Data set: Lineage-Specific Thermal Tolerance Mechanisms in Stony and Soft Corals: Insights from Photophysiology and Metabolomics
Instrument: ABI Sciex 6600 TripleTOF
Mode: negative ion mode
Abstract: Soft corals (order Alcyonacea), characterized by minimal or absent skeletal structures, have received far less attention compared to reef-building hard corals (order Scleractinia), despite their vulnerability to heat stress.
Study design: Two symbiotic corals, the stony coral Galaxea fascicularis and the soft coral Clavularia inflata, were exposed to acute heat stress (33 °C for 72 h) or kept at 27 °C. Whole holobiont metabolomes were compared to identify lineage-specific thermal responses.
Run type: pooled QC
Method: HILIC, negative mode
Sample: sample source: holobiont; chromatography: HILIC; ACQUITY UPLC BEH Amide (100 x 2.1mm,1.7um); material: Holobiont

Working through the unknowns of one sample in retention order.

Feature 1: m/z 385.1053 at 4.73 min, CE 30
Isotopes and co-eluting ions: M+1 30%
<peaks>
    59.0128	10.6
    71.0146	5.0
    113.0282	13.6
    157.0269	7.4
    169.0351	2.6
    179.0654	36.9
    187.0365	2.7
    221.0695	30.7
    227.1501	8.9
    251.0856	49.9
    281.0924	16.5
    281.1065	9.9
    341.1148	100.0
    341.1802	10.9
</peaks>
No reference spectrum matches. No formula scored well. Mass differences fit CO2 to 341.1148. Small ions: 59.0128 C2H3O2-.

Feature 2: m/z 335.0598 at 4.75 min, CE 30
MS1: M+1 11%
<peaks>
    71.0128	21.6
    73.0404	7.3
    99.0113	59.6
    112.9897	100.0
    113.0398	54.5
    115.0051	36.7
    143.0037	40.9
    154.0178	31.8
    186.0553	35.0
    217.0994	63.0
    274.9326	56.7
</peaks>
Ion formula probably C12H15O11-. A better scan would help confirm this. Much of the strong signal is not assigned to this ion.

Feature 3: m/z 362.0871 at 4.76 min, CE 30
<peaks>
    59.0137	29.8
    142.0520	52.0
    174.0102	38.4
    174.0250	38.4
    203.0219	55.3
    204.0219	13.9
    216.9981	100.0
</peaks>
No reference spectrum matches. Ranked ion formulas (unconfirmed): C17H16NO8- 0.61. The first would be C17H17NO8 as [M-H]-. Under C17H16NO8-: peaks explained: 216.9981 C7H5O8-, 174.0250 C2H8NO8-, 142.0520 C6H8NO3-, 59.0137 C2H3O2-. The spectrum may be mixed.

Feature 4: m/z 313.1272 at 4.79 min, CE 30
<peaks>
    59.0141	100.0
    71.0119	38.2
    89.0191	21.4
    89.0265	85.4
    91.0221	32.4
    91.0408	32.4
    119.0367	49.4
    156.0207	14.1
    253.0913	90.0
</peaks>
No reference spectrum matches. No formula scored well. Small ions: 59.0141 C2H3O2-.

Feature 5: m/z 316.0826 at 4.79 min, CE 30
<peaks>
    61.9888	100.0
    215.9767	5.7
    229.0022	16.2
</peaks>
Ion formula probably C16H14NO6-.

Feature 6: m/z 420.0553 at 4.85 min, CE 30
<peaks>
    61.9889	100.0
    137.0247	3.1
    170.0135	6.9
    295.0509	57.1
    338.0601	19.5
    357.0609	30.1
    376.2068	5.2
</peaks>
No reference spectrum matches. No formula scored well.

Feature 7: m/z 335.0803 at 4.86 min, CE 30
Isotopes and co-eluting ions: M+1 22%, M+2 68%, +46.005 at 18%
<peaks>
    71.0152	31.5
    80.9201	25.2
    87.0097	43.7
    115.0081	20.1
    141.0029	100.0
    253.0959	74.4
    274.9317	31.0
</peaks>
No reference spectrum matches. No formula scored well. Small ions: 87.0097 C3H3O3-, 71.0152 C3H3O2-.

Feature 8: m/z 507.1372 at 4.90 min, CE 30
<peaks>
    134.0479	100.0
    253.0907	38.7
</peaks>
Tentatively Rovafovir etalafenamide, CCOC(=O)C(C)NP(=O)(COC1C=C(F)C(n2cnc3c(N)ncnc32)O1)Oc1ccccc1 (C21H24FN6O6P, [M-H]-). What was isolated is the M+2 isotope of that ion.

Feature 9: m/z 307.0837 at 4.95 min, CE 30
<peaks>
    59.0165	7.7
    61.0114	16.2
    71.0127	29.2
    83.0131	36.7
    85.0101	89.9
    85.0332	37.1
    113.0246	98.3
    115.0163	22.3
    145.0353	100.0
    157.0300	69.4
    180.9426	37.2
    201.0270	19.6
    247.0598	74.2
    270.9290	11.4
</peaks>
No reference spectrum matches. No formula scored well. Mass differences fit C2H4O2 to 247.0598. Small ions: 113.0246 C5H5O3-, 71.0127 C3H3O2-.

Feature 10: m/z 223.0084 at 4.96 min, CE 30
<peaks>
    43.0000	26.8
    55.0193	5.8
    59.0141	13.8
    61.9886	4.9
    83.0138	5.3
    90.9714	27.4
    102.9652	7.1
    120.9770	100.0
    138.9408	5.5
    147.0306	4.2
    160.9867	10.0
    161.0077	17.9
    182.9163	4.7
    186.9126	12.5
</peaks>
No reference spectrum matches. No formula scored well. Small ions: 83.0138 C4H3O2-, 59.0141 C2H3O2-, 55.0193 C3H3O-.

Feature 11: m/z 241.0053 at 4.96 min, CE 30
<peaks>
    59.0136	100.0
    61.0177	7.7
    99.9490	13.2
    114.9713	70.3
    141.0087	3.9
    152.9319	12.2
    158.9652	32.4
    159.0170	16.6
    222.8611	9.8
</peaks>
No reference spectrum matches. Ranked ion formulas (unconfirmed): C6H8Cl2FN4O- 1.00. The first would be C6H9Cl2FN4O as [M-H]-. The spectrum may be mixed.

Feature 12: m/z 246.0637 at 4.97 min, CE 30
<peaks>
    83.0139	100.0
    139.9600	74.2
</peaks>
Ion formula probably C9H13ClN3O3-. This ion alone may not settle the call.
Fragment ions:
  83.0139 C4H3O2- (C5H10ClN3O lost)

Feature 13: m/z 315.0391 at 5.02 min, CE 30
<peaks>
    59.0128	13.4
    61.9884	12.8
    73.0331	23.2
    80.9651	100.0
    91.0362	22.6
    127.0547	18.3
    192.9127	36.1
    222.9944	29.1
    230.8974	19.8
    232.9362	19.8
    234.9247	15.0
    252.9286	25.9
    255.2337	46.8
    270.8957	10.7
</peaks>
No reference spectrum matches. No formula scored well. Small ions: 59.0128 C2H3O2-.

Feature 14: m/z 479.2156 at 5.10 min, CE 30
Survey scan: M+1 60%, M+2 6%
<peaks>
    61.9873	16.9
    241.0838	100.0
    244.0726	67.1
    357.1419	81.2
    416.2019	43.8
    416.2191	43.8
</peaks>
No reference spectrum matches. No formula scored well.

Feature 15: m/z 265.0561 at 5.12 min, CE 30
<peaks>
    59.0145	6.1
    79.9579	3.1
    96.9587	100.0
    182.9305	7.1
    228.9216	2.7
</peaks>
Ion C13H13O4S-, likely [M-H]- of C13H14O4S; structure open. The spectrum may be mixed.
Fragment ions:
  59.0145 C2H3O2-
  96.9587 HO4S- (C13H12 lost)

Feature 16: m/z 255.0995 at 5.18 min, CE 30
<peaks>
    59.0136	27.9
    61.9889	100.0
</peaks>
Ion formula probably C9H17O8-. What was isolated is the M+2 isotope of that ion. The spectrum may be mixed.

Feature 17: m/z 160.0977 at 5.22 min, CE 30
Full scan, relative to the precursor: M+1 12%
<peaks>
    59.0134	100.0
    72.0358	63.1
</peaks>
[M-H]- of C7H15NO3; a weak lead is Carnitine, C[N+](C)(C)CC(O)CC(=O)O or something close to it. A better scan would help confirm this.
Fragment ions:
  59.0134 C2H3O2- (C5H11NO lost)
Possible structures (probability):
  Carnitine, C[N+](C)(C)CC(O)CC(=O)O as [M-H]-, p=0.44
  7-amino-3-hydroxyheptanoic acid, NCCCCC(O)CC(=O)O as [M-H]- (in silico), p=0.03
  something else, p=0.53

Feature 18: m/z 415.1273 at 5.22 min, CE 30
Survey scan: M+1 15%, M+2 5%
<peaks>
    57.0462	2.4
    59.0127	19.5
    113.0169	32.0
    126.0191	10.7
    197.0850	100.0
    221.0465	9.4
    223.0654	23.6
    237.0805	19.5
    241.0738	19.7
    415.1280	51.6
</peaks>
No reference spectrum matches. Ranked ion formulas (unconfirmed): C17H24N2O8P- 0.09. Small ions: 59.0127 C2H3O2-.

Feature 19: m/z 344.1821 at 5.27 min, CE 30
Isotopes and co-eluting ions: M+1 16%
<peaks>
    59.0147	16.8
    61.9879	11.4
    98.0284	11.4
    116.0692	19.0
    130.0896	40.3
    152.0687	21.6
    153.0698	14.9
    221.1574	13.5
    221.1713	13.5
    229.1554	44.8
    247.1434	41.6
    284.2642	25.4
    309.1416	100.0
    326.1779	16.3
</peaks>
Composition C15H26N3O6-; not identified further. A better scan would help confirm this.

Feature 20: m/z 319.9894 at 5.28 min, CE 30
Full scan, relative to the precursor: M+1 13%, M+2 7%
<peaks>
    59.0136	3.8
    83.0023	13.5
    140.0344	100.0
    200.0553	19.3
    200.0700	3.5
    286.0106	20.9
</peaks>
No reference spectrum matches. Ranked ion formulas (unconfirmed): C10H10NO7S2- 0.14.

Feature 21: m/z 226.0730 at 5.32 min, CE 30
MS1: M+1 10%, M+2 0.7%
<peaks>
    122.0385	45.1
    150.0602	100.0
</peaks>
Ion formula probably C10H12NO5-. This ion alone may not settle the call. Much of the strong signal is not assigned to this ion.

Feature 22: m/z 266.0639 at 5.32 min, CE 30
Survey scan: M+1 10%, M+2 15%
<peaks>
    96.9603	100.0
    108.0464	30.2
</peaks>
Composition C10H13NNaO6-; not identified further. This ion alone may not settle the call. Much of the strong signal is not assigned to this ion.

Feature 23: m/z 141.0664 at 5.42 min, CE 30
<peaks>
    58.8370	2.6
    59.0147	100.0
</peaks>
Ion formula probably C6H9N2O2-. This ion alone may not settle the call. The spectrum may be mixed.
Fragment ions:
  59.0147 C2H3O2- (C4H6N2 lost)

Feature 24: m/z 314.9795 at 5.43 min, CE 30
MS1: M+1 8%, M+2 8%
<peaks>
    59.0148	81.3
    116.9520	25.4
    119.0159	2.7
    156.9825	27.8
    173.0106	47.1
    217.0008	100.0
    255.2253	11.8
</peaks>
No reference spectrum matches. Ranked ion formulas (unconfirmed): C6H9N2O9P2- 0.14. Mass differences fit H3PO4 to 217.0008. Small ions: 59.0148 C2H3O2-.

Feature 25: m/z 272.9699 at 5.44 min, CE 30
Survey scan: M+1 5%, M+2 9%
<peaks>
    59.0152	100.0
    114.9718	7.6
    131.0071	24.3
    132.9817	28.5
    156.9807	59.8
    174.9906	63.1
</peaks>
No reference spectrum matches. No formula scored well. Mass differences fit H3PO4 to 174.9906. Small ions: 59.0152 C2H3O2-.

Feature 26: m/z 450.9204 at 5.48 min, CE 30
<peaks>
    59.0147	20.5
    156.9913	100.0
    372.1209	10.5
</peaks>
Probably not a sample metabolite as such: salt cluster ion, C2H9O12F3PNa6-. A better scan would help confirm this. The spectrum may be mixed.

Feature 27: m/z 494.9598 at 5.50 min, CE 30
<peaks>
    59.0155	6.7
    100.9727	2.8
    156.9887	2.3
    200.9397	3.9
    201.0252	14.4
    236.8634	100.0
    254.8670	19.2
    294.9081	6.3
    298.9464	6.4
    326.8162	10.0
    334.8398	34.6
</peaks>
Reads as inorganic or metal-containing ion. A better scan would help confirm this. The spectrum may be mixed.

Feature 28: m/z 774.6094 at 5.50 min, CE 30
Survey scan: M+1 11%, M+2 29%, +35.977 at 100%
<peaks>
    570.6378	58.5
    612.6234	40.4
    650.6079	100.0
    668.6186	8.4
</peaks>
Ion formula probably C43H84NO10-.
Fragment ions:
  612.6234 C39H82NO3- (C4H2O7 lost)
  650.6079 C41H80NO4- (C2H4O6 lost)
  668.6186 C41H82NO5- (C2H2O5 lost)

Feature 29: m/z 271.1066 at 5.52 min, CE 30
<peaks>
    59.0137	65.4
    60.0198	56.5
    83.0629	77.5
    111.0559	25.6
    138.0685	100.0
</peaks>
Ion C10H15N4O5-, likely [M+HCOO]- of C9H14N4O3; structure open. This ion alone may not settle the call. The spectrum may be mixed.
Fragment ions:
  59.0137 C2H3O2-
  111.0559 C5H7N2O- (C5H8N2O4 lost)
